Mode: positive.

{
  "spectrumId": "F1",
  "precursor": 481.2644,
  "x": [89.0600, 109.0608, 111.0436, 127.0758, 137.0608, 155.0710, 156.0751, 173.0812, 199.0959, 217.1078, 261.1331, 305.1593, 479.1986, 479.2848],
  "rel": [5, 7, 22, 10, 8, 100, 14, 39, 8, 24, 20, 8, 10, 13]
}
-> Main product ions: 217.1078 C10H17O5+, 173.0812 C8H13O4+, 155.0710 C8H11O3+, 111.0436 C6H7O2+. C22H41O11+; most likely C22H40O11 as [M+H]+. No structure assigned. Elutes at 247 s.
Structure candidates, most likely first: O=C1CCCCC(=O)OCCOCCOCCOCCOCCOCCOCCOCCO1 as [M+H]+ (in silico) (9%); O=C(CCCCC(=O)OCCOCCOCCOCCO)OCCOCCOCCOCCO as [M+H-H2O]+ (4%); other (87%)

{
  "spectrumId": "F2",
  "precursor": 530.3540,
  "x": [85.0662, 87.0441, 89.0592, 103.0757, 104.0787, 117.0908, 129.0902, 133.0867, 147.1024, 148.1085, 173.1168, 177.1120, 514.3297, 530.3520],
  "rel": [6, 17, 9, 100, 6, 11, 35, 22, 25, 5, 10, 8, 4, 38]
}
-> [M+NH4]+ of C24H48O11; best candidate, uncertain: C=CCOCCOCCOCCOCCOCCOCCOCCOCCOCCOCCOC. Elutes at 249 s.
Structure candidates for C24H48O11 [M+NH4]+, most likely first: C=CCOCCOCCOCCOCCOCCOCCOCCOCCOCCOCCOC (51%); C=COCCCOCCOCCOCCOCCOCCOCCOCCOCCOCCOC (3%); other (46%)

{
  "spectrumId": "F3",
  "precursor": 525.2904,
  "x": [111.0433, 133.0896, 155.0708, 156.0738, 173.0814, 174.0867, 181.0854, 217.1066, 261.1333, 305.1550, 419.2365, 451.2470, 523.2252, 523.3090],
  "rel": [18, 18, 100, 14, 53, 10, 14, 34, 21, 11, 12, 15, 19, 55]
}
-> Ion formula probably C24H45O12+. Elutes at 251 s.
Structure candidates for C24H44O12 [M+H]+, most likely first: CC(C)(C)OC(=O)COCCOCCOCCOCCOCCOCCOC(=O)CCCCC(=O)O (8%); CCCC(=O)OCCOCCOCCOCCOCCOCCOCCOC(=O)CCCCC(=O)O (6%); C=COCCOCCOCCOCCOCCOCCOCCOCCOC(=O)CCCCC(=O)O (6%); other (80%)

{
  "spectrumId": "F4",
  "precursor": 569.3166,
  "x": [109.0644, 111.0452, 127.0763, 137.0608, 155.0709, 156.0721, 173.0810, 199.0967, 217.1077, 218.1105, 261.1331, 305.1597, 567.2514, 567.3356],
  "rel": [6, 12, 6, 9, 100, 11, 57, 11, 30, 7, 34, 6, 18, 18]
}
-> Peaks explained: 173.0810 C8H13O4+, 155.0709 C8H11O3+. C26H49O13+; most likely C26H48O13 as [M+H]+. No structure assigned. Elutes at 253 s.

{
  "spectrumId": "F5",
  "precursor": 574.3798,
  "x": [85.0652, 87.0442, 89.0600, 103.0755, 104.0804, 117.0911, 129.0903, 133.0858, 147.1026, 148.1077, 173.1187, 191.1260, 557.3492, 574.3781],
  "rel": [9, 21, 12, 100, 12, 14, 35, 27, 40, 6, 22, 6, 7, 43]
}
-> C26H56NO12+; most likely C26H52O12 as [M+NH4]+. No structure assigned. Class: Organooxygen compounds. A better scan would help confirm this. Elutes at 254 s.
Structure candidates for C26H52O12 [M+NH4]+, most likely first: C=CCOCCOCCOCCOCCOCCOCCOCCOCCOCCOCCOCCOC (45%); COCCOCCOCCOCCOCCOCCOCCOCCOCCOCCOC1CCCCO1 (6%); COCCOCCOCCOCCOCCOCCOCCOCCOCCOCCC(=O)OC(C)(C)C (4%); other (45%)

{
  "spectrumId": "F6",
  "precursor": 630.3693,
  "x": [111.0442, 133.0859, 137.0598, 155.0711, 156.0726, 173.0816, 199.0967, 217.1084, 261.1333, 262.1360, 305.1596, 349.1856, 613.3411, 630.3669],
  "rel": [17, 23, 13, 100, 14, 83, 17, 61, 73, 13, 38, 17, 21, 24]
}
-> Neutral losses: NH3 to 613.3411. C28H56NO14+; most likely C28H52O14 as [M+NH4]+. No structure assigned. Elutes at 257 s.

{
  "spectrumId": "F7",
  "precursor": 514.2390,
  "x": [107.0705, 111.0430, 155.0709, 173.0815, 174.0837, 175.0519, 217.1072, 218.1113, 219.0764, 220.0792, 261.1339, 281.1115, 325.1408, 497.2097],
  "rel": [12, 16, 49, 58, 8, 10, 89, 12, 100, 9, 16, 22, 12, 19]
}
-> Neutral losses: NH3 to 497.2097. Ion formula probably C23H36N3O10+. Elutes at 262 s.

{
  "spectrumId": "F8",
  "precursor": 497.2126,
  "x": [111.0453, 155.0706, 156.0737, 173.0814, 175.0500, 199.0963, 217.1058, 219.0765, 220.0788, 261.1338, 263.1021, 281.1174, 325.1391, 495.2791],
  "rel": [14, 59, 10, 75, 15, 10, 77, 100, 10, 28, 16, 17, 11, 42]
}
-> Likely magnesium adduct ion: MgC17H37N4O9S+. Elutes at 263 s.

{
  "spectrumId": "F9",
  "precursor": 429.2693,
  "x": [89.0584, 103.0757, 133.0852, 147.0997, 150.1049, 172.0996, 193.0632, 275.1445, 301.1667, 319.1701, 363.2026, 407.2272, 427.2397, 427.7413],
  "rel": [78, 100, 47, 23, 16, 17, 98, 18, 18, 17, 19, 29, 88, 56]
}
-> Fragments: 363.2026 C17H31O8+, 133.0852 C6H13O3+, 103.0757 C5H11O2+, 89.0584 C4H9O2+. Ion formula probably C19H41O10+. Much of the strong signal is not assigned to this ion. Elutes at 266 s.

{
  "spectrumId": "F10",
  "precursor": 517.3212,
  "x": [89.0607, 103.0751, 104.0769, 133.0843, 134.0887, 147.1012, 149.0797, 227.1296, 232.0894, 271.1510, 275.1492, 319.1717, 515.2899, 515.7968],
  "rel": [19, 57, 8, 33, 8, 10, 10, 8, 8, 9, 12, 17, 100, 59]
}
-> Ion formula probably C23H49O12+. Elutes at 272 s.

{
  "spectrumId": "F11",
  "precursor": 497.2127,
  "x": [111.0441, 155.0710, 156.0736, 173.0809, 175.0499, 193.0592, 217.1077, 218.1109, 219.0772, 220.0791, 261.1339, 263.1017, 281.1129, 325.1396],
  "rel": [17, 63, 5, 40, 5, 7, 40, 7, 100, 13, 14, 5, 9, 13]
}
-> Likely magnesium adduct ion: MgC17H37N4O9S+. Elutes at 275 s.

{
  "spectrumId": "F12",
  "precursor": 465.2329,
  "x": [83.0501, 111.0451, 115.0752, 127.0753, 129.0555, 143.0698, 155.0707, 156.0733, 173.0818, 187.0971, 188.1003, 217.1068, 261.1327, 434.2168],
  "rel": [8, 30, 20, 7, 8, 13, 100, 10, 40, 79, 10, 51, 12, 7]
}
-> C21H37O11+; most likely C21H36O11 as [M+H]+. No structure assigned. Class: Carboxylic acids and derivatives. Elutes at 275 s.

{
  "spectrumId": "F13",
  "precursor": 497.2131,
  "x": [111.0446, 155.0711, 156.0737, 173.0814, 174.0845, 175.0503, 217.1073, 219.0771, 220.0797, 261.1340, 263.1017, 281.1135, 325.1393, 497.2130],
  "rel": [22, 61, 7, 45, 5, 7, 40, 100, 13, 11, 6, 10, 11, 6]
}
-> Likely magnesium adduct ion: MgC17H37N4O9S+. Elutes at 276 s.

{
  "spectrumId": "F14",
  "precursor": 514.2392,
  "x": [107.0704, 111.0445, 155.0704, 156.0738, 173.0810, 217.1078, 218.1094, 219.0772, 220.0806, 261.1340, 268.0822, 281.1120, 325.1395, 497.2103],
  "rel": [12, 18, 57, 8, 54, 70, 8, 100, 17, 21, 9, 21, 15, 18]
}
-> Neutral losses: NH3 to 497.2103. Assigned ions: 219.0772 C11H11N2O3+, 217.1078 C10H17O5+, 155.0704 C8H11O3+. Ion formula probably C23H36N3O10+. Elutes at 276 s.

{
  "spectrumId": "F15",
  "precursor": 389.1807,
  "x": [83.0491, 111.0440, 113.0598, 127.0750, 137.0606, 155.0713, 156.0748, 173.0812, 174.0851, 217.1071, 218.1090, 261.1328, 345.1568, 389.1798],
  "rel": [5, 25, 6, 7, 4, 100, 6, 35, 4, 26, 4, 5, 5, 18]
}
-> Ion formula probably C18H29O9+. May be an in-source fragment. Elutes at 282 s.

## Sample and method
MS platform: maXis
Run details: method: C18 reversed phase, positive mode, LC-MS/MS, maXis Impact; run type: blank
Data set: Swab background analysis of catchall buccal swabs
